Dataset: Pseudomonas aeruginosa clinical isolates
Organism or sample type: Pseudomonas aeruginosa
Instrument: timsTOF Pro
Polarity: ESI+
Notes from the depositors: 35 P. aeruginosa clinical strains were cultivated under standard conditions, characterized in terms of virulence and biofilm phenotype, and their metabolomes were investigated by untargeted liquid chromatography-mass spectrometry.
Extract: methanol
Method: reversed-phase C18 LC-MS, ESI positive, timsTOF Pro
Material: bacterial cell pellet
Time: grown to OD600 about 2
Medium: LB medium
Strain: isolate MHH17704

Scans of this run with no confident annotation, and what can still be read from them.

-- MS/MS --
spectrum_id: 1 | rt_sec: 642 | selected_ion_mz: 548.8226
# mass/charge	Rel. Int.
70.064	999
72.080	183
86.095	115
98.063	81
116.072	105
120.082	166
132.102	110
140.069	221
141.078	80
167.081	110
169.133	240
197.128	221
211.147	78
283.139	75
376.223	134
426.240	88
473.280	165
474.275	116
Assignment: Fragments with one fitting formula: 169.133 C9H17N2O+, 132.102 C6H14NO2+, 72.080 C4H10N+.

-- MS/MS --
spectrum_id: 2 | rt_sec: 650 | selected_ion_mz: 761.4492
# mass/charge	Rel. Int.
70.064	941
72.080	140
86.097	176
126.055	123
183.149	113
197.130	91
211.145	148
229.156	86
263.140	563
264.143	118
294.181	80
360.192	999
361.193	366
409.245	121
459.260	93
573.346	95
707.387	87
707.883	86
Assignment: Fragments with one fitting formula: 126.055 C6H8NO2+, 86.097 C5H12N+.

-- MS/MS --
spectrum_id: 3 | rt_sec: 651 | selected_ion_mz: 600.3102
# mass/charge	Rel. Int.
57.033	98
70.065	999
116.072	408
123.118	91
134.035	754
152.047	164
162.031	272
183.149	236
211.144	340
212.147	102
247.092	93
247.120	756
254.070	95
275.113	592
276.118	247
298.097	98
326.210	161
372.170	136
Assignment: Fragments with one fitting formula: 70.065 C4H8N+.

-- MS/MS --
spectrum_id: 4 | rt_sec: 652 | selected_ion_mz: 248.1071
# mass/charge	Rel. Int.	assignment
56.049	24	C3H6N+ (loss of C14H8O)
77.039	19	C6H5+ (loss of C11H9NO)
84.961	18
89.039	167	C7H5+ (loss of C10H9NO)
92.049	49	C6H6N+ (loss of C11H8O)
103.052	19
116.050	147	C8H6N+ (loss of C9H8O)
120.952	17
144.045	32	C9H6NO+ (loss of C8H8)
161.096	25
177.072	17
178.080	28
204.079	63
217.095	18
218.101	19
230.091	19
233.081	24
248.108	999	precursor
Assignment: Tentative composition C17H14NO+. (p = 0.78)

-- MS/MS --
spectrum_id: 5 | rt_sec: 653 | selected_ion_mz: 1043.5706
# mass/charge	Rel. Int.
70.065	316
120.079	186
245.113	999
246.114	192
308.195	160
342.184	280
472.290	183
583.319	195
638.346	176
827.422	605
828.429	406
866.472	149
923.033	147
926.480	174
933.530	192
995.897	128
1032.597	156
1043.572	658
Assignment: Fragments with one fitting formula: 70.065 C4H8N+.

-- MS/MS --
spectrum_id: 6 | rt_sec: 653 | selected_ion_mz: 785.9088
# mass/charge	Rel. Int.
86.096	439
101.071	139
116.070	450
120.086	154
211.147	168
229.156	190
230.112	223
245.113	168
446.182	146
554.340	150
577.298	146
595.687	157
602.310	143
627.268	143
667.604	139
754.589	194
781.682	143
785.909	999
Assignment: Fragments with one fitting formula: 116.070 C5H10NO2+, 101.071 C4H9N2O+, 86.096 C5H12N+.

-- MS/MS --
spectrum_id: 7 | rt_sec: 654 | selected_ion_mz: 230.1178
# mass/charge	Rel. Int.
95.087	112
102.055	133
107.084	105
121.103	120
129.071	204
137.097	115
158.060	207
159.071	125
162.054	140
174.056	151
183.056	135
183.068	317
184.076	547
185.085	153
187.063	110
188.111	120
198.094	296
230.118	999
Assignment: Losses from the precursor: C2H6O to 184.076, C4H8 to 174.056, C5H8 to 162.054.

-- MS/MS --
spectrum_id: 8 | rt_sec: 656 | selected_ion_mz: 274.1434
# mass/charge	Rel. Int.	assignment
55.055	121	C4H7+
103.054	121	C8H7+ (loss of C8H13NO3)
116.049	244	C8H6N+ (loss of C8H14O3)
117.071	83
129.105	88
139.074	85
143.073	118	C10H9N+•
144.044	211	C9H6NO+ (loss of C7H14O2)
148.984	230
149.976	102
172.075	350
173.077	114
191.070	85	C11H11O3+ (loss of C5H9N)
195.067	99
200.071	999	C12H10NO2+ (loss of C4H10O)
201.074	312
218.081	206	C12H12NO3+ (loss of C4H8)
274.142	159	precursor
Assignment: Likely formula C16H19NO3 ([M+H]+, ion C16H20NO3+). (p = 0.70)

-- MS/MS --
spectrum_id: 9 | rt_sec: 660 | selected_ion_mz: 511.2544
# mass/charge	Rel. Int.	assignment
70.065	558	C4H8N+
116.072	58
124.076	53	C7H10NO+
130.065	999	C9H8N+
131.070	69
132.073	56
155.083	59
158.062	55
158.925	50
227.117	373	C14H15N2O+
229.155	57	C11H21N2O3+
230.156	57
255.112	891	C15H15N2O2+
256.117	162
283.108	158	C16H15N2O3+
283.126	74
284.112	133	C11H16N4O5+•
305.037	50
Assignment: Likely formula C27H34N4O6 ([M+H]+, ion C27H35N4O6+). (p = 0.89)

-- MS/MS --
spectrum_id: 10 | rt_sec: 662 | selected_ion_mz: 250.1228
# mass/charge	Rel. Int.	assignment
53.038	86	C4H5+ (loss of C13H11NO)
74.930	47
101.058	86
130.066	195
131.069	96
133.074	47
144.045	89	C9H6NO+ (loss of C8H10)
155.082	72
158.060	143	C10H8NO+ (loss of C7H8)
159.068	883	C10H9NO+•
178.080	52
182.060	62	C12H8NO+ (loss of C5H8)
191.954	44
236.909	69
250.122	999	precursor
Assignment: Likely formula C17H15NO ([M+H]+, ion C17H16NO+). (p = 0.72)

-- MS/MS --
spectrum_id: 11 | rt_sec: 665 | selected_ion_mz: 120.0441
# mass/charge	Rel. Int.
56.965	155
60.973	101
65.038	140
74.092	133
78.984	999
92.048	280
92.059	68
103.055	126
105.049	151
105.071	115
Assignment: Composition C7H6NO+; not identified further. May be an in-source fragment. Some main peaks are unassigned, so the spectrum may be mixed.

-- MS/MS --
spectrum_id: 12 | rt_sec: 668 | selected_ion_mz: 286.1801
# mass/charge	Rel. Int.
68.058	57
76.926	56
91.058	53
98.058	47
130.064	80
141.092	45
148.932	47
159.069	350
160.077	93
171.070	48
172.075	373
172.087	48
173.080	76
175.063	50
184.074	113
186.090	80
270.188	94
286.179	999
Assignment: No annotation.

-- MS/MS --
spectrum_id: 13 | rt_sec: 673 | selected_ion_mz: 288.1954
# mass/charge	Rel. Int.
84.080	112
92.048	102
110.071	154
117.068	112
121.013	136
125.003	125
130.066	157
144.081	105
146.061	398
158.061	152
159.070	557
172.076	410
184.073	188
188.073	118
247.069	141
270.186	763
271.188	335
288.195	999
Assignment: Composition C18H26NO2+; not identified further.

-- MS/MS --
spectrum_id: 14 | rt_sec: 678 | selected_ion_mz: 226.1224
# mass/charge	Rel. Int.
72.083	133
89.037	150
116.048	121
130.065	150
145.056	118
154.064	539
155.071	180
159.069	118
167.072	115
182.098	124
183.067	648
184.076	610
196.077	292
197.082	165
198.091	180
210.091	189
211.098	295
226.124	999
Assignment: Losses from the precursor: C2H4 to 198.091, C3H6 to 184.076. Fragments with one fitting formula: 155.071 C8H11O3+.

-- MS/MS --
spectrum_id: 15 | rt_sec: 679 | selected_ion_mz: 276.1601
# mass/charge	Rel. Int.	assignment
55.054	145	C4H7+
77.039	54	C6H5+ (loss of C10H17NO3)
99.988	49
116.050	88	C8H6N+ (loss of C8H16O3)
130.065	159	C9H8N+ (loss of C7H14O3)
154.068	117
158.060	240	C10H8NO+ (loss of C6H14O2)
159.068	214	C10H9NO+•
162.030	55
170.097	52	C12H12N+ (loss of C4H10O3)
175.060	49
183.069	76
184.074	121
196.074	70
198.095	72
258.149	999	C16H20NO2+ (loss of H2O)
259.159	103
276.161	364	precursor
Assignment: Tentative composition C16H22NO3+. (p = 0.60)

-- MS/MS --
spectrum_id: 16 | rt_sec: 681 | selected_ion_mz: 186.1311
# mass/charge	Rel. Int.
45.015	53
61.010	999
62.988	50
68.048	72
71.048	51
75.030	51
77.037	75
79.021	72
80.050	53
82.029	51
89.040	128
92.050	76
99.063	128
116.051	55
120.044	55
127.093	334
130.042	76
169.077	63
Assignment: Unknown.

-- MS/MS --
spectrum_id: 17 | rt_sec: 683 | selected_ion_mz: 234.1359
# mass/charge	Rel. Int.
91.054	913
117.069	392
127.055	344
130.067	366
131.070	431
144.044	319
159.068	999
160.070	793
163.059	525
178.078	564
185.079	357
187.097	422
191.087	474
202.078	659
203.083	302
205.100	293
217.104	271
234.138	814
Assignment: Tentative composition C18H17+. The selected precursor is its M+1 isotope peak.

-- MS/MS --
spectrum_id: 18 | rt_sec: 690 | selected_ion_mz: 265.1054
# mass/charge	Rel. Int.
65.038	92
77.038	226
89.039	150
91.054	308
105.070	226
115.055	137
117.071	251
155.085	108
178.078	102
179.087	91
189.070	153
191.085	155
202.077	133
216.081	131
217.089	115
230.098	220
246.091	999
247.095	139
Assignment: Tentative composition C17H14NO2+. The selected precursor is its M+1 isotope peak. (p = 0.66)

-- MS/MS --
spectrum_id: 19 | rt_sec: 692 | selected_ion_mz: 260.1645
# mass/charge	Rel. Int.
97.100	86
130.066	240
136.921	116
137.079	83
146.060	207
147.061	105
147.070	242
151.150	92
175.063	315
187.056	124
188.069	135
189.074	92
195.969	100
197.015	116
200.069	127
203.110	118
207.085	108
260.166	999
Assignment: [M+H]+ of C16H21NO2; a weak lead is 2-heptyl-3-hydroxy-4(1H)-Quinolone, CCCCCCCc1nc2ccccc2c(O)c1O or something close to it.

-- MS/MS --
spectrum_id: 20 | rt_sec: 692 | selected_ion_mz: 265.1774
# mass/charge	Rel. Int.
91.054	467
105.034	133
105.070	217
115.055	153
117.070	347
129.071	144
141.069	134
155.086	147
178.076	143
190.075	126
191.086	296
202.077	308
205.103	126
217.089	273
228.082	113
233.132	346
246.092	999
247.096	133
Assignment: Composition C19H22N+; not identified further. The selected precursor is its M+1 isotope peak.

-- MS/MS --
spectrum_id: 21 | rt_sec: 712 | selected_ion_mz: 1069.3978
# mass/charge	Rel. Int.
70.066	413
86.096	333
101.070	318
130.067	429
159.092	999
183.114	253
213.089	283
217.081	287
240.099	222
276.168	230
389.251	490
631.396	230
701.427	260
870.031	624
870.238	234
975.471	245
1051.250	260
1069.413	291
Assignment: Fragments with one fitting formula: 159.092 C10H11N2+, 86.096 C5H12N+.

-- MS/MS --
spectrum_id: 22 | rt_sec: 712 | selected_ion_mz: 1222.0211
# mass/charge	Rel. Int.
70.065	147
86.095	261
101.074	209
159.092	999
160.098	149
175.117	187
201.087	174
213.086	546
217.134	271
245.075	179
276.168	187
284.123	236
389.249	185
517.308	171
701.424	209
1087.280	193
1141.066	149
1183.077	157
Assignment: Fragments with one fitting formula: 159.092 C10H11N2+, 70.065 C4H8N+.

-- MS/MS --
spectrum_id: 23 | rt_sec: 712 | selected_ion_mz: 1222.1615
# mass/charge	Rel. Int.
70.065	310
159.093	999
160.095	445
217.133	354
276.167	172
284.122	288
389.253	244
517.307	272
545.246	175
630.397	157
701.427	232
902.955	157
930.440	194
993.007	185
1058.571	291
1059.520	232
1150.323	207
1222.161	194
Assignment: Fragments with one fitting formula: 70.065 C4H8N+.

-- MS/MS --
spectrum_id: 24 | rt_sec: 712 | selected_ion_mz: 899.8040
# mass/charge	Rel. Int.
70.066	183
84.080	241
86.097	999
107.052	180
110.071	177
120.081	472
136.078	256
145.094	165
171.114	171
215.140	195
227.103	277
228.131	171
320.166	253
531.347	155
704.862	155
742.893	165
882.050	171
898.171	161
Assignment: Fragments with one fitting formula: 171.114 C8H15N2O2+, 120.081 C8H10N+, 110.071 C5H8N3+, 86.097 C5H12N+.

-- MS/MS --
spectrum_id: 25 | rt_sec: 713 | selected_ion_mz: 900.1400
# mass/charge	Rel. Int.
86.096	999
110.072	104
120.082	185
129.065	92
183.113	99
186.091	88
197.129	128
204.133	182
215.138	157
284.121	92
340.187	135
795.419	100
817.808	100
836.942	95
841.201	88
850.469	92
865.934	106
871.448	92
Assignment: Fragments with one fitting formula: 110.072 C5H8N3+, 86.096 C5H12N+.
